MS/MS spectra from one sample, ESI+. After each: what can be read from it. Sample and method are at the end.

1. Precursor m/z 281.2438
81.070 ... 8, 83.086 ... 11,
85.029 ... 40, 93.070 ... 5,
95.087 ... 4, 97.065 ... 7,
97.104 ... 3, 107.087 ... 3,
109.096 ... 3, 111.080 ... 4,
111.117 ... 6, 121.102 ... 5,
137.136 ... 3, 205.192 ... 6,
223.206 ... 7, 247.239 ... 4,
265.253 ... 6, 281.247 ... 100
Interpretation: Low-mass fragments fit 81.070 C6H9+. RT = 418 s

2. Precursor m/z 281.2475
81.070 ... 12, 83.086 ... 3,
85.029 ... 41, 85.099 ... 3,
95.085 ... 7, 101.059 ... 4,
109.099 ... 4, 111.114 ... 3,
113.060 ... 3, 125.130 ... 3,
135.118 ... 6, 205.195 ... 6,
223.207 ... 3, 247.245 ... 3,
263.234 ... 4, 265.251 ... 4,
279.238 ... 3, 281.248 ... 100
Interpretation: Likely formula C18H32O2 ([M+H]+, ion C18H33O2+). RT = 421 s.
Peak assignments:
281.248 = C18H33O2+ precursor
205.195 = C15H25+ loss of C3H8O2
113.060 = C6H9O2+
101.059 = C5H9O2+
95.085 = C7H11+
85.029 = C4H5O2+
83.086 = C6H11+
81.070 = C6H9+
Ranked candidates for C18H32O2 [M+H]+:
CCCCCCCCCCCCC1CC(=O)C=C(C)O1 (in silico), p=14%
5,5-dihexylcyclohexane-1,3-dione, CCCCCCC1(CCCCCC)CC(=O)CC(=O)C1, p=4%
not listed, p=82%

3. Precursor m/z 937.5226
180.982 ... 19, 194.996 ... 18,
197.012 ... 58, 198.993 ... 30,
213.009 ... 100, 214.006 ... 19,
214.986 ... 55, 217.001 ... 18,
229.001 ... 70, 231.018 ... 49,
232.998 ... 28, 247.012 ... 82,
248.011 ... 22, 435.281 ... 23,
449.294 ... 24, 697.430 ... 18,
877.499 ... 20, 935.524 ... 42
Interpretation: Mass differences fit C2H4O2 to 877.499. RT = 413 s

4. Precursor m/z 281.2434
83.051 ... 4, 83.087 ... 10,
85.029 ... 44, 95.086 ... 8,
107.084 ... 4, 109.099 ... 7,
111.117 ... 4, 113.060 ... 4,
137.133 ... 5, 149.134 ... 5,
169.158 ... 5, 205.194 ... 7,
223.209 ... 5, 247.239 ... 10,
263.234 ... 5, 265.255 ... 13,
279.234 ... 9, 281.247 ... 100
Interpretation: Not annotated. RT = 413 s

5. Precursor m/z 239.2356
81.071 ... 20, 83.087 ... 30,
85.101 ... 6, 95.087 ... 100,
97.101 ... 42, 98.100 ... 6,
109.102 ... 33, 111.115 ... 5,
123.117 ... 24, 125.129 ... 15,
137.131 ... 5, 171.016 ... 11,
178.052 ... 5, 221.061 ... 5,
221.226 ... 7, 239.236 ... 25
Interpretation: The ion is C16H31O+. This scan alone may not settle the call. RT = 415 s

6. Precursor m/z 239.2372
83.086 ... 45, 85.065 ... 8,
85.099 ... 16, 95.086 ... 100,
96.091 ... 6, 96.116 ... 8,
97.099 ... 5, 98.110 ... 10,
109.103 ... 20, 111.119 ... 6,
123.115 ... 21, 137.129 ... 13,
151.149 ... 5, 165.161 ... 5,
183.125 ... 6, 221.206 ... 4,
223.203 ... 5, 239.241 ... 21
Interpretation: Likely formula C16H32O2 ([M+H-H2O]+, ion C16H31O+). This scan alone may not settle the call. RT = 414 s.
Peak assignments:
95.086 = C7H11+
85.065 = C5H9O+
83.086 = C6H11+
Ranked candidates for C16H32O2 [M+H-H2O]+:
Palmitic acid, CCCCCCCCCCCCCCCC(=O)O, p=30%
1-hydroxyhexadecan-4-one, CCCCCCCCCCCCC(=O)CCCO, p=4%
not listed, p=66%

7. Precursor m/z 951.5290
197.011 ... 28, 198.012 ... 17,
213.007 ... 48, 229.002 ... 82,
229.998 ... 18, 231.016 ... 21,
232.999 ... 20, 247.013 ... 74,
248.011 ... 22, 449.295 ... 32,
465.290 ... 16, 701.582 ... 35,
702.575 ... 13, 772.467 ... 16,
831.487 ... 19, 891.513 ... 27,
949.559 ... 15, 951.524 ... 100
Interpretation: No confident match or formula. RT = 419 s

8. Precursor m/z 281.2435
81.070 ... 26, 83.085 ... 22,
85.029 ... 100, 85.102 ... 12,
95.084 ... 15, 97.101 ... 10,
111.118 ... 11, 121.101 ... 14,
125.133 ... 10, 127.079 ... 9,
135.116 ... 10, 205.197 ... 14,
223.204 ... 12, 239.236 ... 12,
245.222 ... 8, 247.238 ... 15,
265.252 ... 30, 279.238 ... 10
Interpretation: Low-mass fragments fit 81.070 C6H9+. RT = 413 s

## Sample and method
Acquired on: maXis
Study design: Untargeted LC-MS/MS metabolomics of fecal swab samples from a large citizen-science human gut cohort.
Run type: blank
Data set: AmericanGut3K dataset
Keywords: Fecal
MassIVE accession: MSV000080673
